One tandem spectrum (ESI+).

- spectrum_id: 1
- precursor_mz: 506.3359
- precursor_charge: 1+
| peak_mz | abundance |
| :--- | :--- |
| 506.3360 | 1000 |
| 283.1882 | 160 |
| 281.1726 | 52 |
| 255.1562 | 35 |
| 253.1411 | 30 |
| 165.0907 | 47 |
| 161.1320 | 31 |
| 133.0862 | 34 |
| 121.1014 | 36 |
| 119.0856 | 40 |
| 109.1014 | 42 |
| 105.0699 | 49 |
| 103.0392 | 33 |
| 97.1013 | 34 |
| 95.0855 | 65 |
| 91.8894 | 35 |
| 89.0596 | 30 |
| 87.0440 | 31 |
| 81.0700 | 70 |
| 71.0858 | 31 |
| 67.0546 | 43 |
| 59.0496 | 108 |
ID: Fragments with one fitting formula: 133.0862 C6H13O3+, 121.1014 C9H13+, 119.0856 C9H11+, 109.1014 C8H13+, 105.0699 C8H9+, 103.0392 C4H7O3+, 97.1013 C7H13+, 95.0855 C7H11+, 89.0596 C4H9O2+, 87.0440 C4H7O2+, 81.0700 C6H9+, 71.0858 C5H11+, 67.0546 C5H7+, 59.0496 C3H7O+. Often a marker: 133.0862 (polyethylene glycol unit), 89.0596 (polyethylene glycol unit); isomers are possible. Elutes at 6.4 min.
